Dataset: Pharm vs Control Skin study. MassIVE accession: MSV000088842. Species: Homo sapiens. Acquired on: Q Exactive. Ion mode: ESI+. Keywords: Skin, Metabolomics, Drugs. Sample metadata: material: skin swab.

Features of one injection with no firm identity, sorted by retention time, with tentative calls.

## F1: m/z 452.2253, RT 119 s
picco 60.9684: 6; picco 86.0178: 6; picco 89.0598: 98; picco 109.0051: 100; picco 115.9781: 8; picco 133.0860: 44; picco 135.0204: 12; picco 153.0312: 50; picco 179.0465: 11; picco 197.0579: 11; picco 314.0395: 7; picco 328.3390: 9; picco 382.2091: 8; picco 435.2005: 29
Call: Candidate ion formulas, none certain: C21H35NNaO8+ 0.59. If right, neutral C21H35NO8, [M+Na]+. Under C21H35NNaO8+: fragments: 435.2005 C21H32NaO8+, 133.0860 C6H13O3+, 89.0598 C4H9O2+.

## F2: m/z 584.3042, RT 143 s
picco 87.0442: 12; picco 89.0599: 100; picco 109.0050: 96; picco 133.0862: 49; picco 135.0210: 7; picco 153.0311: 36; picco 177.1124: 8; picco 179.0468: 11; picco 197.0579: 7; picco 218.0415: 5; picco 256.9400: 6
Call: Candidate ion formulas, none certain: C27H47NNaO11+ 0.56. If right, neutral C27H47NO11, [M+Na]+. Under C27H47NNaO11+: fragment formulas: 177.1124 C8H17O4+, 133.0862 C6H13O3+, 89.0599 C4H9O2+, 87.0442 C4H7O2+.

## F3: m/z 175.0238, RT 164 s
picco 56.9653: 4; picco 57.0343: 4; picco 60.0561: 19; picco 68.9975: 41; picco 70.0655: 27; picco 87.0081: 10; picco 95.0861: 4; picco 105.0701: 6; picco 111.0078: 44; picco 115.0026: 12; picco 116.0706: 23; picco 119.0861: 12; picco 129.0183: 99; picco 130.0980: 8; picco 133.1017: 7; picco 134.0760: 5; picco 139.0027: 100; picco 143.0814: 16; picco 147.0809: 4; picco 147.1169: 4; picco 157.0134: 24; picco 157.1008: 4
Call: Precursor loses H2O to 157.0134, 2 H2O to 139.0027, CH2O2 to 129.0183, CH2O2 + H2O to 111.0078. Small ions: 157.0134 C6H5O5+, 129.0183 C5H5O4+, 115.0026 C4H3O4+, 111.0078 C5H3O3+, 87.0081 C3H3O3+.

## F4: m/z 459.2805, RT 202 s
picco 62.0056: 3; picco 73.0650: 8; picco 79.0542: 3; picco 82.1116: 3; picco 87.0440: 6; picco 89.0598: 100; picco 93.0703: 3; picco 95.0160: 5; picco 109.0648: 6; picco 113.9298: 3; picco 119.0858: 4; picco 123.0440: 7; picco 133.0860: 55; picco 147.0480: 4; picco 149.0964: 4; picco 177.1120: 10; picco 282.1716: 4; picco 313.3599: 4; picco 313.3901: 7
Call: [M+H]+ of C20H42O11; probably decaethylene glycol, OCCOCCOCCOCCOCCOCCOCCOCCOCCOCCO or a near isomer. (p = 0.85).
Candidates for C20H42O11 [M+H]+, with the chance of each: decaethylene glycol, OCCOCCOCCOCCOCCOCCOCCOCCOCCOCCO: 0.44 | something else: 0.56
Assigned peaks: 177.1120: C8H17O4+ | 149.0964: C10H13O+ | 133.0860: C6H13O3+ | 123.0440: C7H7O2+ | 119.0858: C9H11+ | 109.0648: C7H9O+ | 89.0598: C4H9O2+ | 87.0440: C4H7O2+ | 73.0650: C4H9O+

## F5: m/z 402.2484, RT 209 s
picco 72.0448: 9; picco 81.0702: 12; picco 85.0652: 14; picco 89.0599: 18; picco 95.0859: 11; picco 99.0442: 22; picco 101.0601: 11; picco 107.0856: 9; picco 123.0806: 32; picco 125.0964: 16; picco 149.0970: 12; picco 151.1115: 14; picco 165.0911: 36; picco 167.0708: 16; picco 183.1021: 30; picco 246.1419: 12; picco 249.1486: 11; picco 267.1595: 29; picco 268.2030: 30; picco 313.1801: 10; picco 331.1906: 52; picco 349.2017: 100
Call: Likely formula C20H32O7 ([M+NH4]+, ion C20H36NO7+). (p = 0.72).
Assigned peaks: 349.2017: C20H29O5+ | 331.1906: C20H27O4+ | 313.1801: C20H25O3+ | 267.1595: C15H23O4+ | 183.1021: C10H15O3+ | 167.0708: C9H11O3+ | 165.0911: C10H13O2+ | 151.1115: C10H15O+ | 149.0970: C10H13O+ | 125.0964: C8H13O+ | 123.0806: C8H11O+ | 107.0856: C8H11+ | 101.0601: C5H9O2+ | 99.0442: C5H7O2+ | 95.0859: C7H11+ | 89.0599: C4H9O2+ | 85.0652: C5H9O+ | 81.0702: C6H9+

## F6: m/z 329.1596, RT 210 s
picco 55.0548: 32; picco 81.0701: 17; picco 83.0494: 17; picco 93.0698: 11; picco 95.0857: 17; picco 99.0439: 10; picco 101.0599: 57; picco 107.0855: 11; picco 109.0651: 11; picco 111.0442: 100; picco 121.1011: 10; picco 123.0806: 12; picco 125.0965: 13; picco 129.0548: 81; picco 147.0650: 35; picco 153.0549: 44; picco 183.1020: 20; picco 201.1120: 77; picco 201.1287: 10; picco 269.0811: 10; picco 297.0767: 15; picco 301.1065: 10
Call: Likely formula C16H24O7 ([M+H]+, ion C16H25O7+). (p = 0.72).
Candidates, with the chance of each: 6-[4-(5-carboxypentanoyloxy)butoxy]-6-oxohexanoic acid, O=C(O)CCCCC(=O)OCCCCOC(=O)CCCCC(=O)O as [M+H-H2O]+: 0.16 | CC(COC(=O)CCCCC(=O)O)COC(=O)CCCCC(=O)O as [M+H-H2O]+: 0.08 | 6-[3-(5-carboxypentanoyloxy)butoxy]-6-oxohexanoic acid, CC(CCOC(=O)CCCCC(=O)O)OC(=O)CCCCC(=O)O as [M+H-H2O]+: 0.07 | 6-[2-(5-carboxypentanoyloxy)butoxy]-6-oxohexanoic acid, CCC(COC(=O)CCCCC(=O)O)OC(=O)CCCCC(=O)O as [M+H-H2O]+: 0.04 | O=C1CCCCC(=O)OC(=O)CCCCC(=O)OCCCCO1 as [M+H]+ (in silico): 0.04 | something else: 0.61
Assigned peaks: 201.1120: C10H17O4+ | 183.1020: C10H15O3+ | 153.0549: C8H9O3+ | 147.0650: C6H11O4+ | 129.0548: C6H9O3+ | 125.0965: C8H13O+ | 123.0806: C8H11O+ | 121.1011: C9H13+ | 111.0442: C6H7O2+ | 109.0651: C7H9O+ | 107.0855: C8H11+ | 101.0599: C5H9O2+ | 99.0439: C5H7O2+ | 95.0857: C7H11+ | 93.0698: C7H9+ | 83.0494: C5H7O+ | 81.0701: C6H9+ | 55.0548: C4H7+

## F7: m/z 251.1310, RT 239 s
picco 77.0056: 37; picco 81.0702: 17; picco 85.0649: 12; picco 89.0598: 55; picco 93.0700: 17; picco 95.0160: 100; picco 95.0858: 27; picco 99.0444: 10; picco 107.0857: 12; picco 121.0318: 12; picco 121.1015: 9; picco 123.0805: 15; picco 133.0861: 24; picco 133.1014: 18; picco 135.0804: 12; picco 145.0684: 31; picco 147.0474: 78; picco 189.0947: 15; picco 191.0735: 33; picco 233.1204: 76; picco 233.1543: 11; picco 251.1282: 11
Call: Precursor loses H2O to 233.1204. Candidate ion formulas, none certain: C11H23O4S+ 0.88. If right, neutral C11H22O4S, [M+H]+. Under C11H23O4S+: fragments: 233.1204 C11H21O3S+, 191.0735 C8H15O3S+, 189.0947 C9H17O2S+, 147.0474 C6H11O2S+, 145.0684 C7H13OS+, 135.0804 C9H11O+, 133.1014 C10H13+, 133.0861 C6H13O3+, 123.0805 C8H11O+, 121.1015 C9H13+, 121.0318 C4H9O2S+, 107.0857 C8H11+, 99.0444 C5H7O2+, 95.0858 C7H11+, 95.0160 C2H7O2S+, 93.0700 C7H9+, 89.0598 C4H9O2+, 85.0649 C5H9O+, 81.0702 C6H9+, 77.0056 C2H5OS+.

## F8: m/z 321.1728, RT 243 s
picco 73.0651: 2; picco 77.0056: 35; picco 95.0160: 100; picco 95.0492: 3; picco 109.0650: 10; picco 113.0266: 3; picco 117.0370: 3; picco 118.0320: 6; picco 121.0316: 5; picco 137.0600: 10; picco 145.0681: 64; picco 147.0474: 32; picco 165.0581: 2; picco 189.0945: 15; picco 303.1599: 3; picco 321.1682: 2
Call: Candidate ion formulas, none certain: C15H29O5S+ 0.70. If right, neutral C15H28O5S, [M+H]+. Under C15H29O5S+: fragment formulas: 189.0945 C9H17O2S+, 147.0474 C6H11O2S+, 145.0681 C7H13OS+, 137.0600 C8H9O2+, 121.0316 C4H9O2S+, 109.0650 C7H9O+, 95.0160 C2H7O2S+, 77.0056 C2H5OS+.

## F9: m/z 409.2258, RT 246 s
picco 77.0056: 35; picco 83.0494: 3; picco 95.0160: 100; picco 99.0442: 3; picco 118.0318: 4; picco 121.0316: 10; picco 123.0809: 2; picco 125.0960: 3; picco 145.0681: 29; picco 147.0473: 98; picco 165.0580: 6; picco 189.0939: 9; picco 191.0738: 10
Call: Candidate ion formulas, none certain: C19H37O7S+ 0.16.

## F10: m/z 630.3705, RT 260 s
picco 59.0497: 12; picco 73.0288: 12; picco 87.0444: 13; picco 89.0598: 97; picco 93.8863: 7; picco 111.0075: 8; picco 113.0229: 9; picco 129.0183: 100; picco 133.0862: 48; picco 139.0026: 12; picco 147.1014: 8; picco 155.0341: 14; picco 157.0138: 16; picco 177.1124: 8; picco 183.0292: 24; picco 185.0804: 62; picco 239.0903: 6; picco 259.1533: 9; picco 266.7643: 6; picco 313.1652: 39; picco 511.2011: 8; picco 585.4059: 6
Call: Small ions: 157.0138 C6H5O5+, 155.0341 C7H7O4+, 147.1014 C7H15O3+, 133.0862 C6H13O3+, 129.0183 C5H5O4+, 111.0075 C5H3O3+, 89.0598 C4H9O2+, 87.0444 C4H7O2+, 73.0288 C3H5O2+, 59.0497 C3H7O+. Commonly read as 133.0862 (polyethylene glycol unit), 89.0598 (polyethylene glycol unit), though other structures fit.

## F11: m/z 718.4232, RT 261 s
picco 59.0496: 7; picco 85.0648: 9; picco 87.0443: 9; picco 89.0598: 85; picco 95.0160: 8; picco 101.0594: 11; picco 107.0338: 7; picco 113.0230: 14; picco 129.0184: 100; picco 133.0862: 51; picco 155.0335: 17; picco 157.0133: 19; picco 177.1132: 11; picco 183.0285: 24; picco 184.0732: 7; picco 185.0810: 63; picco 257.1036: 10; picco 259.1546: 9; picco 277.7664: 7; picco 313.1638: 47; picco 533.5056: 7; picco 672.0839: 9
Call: Small ions: 157.0133 C6H5O5+, 133.0862 C6H13O3+, 129.0184 C5H5O4+, 113.0230 C5H5O3+, 107.0338 C3H7O4+, 101.0594 C5H9O2+, 89.0598 C4H9O2+, 87.0443 C4H7O2+, 85.0648 C5H9O+, 59.0496 C3H7O+. Commonly read as 133.0862 (polyethylene glycol unit), 89.0598 (polyethylene glycol unit), though other structures fit.

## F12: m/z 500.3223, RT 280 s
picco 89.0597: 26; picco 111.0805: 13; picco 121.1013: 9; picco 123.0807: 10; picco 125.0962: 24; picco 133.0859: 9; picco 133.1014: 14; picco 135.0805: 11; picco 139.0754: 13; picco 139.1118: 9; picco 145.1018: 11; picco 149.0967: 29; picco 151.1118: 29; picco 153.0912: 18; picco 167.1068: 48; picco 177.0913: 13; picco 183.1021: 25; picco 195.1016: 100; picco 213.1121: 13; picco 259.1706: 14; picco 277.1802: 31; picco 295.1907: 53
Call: Likely formula C26H42O8 ([M+NH4]+, ion C26H46NO8+). This scan alone may not settle the call. (p = 0.89).
Assigned peaks: 295.1907: C17H27O4+ | 277.1802: C17H25O3+ | 259.1706: C17H23O2+ | 213.1121: C11H17O4+ | 195.1016: C11H15O3+ | 183.1021: C10H15O3+ | 177.0913: C11H13O2+ | 167.1068: C10H15O2+ | 153.0912: C9H13O2+ | 151.1118: C10H15O+ | 149.0967: C10H13O+ | 145.1018: C11H13+ | 139.1118: C9H15O+ | 139.0754: C8H11O2+ | 135.0805: C9H11O+ | 133.1014: C10H13+ | 133.0859: C6H13O3+ | 125.0962: C8H13O+ | 123.0807: C8H11O+ | 121.1013: C9H13+ | 111.0805: C7H11O+ | 89.0597: C4H9O2+

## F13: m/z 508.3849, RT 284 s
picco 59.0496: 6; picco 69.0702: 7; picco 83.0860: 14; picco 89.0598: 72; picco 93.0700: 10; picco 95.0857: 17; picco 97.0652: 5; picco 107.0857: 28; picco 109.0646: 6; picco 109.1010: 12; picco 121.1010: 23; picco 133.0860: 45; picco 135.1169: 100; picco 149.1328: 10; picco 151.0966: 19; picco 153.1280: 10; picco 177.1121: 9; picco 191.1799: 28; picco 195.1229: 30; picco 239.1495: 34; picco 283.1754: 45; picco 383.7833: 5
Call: Likely formula C26H50O8 ([M+NH4]+, ion C26H54NO8+). (p = 0.77).
Assigned peaks: 283.1754: C12H27O7+ | 239.1495: C10H23O6+ | 195.1229: C8H19O5+ | 191.1799: C14H23+ | 177.1121: C8H17O4+ | 153.1280: C10H17O+ | 151.0966: C6H15O4+ | 149.1328: C11H17+ | 135.1169: C10H15+ | 133.0860: C6H13O3+ | 121.1010: C9H13+ | 109.1010: C8H13+ | 109.0646: C7H9O+ | 107.0857: C8H11+ | 97.0652: C6H9O+ | 95.0857: C7H11+ | 93.0700: C7H9+ | 89.0598: C4H9O2+ | 83.0860: C6H11+ | 69.0702: C5H9+ | 59.0496: C3H7O+

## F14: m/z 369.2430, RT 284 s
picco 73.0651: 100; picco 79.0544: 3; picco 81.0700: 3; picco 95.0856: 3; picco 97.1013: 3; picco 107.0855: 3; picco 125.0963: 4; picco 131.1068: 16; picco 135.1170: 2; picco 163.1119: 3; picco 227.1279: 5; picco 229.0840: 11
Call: Best ion formula, uncertain: C24H33O3+. (p = 0.59).
Assigned peaks: 131.1068: C7H15O2+ | 125.0963: C8H13O+ | 73.0651: C4H9O+

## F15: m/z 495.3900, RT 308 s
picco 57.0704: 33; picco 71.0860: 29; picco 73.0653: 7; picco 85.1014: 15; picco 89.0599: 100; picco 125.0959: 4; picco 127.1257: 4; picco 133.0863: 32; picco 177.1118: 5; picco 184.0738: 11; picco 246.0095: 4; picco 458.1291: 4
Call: [M+H]+ of C26H54O8; a weak lead is Dodecylheptaglycol, CCCCCCCCCCCCOCCOCCOCCOCCOCCOCCOCCO or something close to it. (p = 0.52).
Candidates for C26H54O8 [M+H]+, with the chance of each: Dodecylheptaglycol, CCCCCCCCCCCCOCCOCCOCCOCCOCCOCCOCCO: 0.31 | something else: 0.69
Assigned peaks: 184.0738: C9H12O4+• | 177.1118: C8H17O4+ | 133.0863: C6H13O3+ | 89.0599: C4H9O2+ | 85.1014: C6H13+ | 73.0653: C4H9O+ | 71.0860: C5H11+ | 57.0704: C4H9+
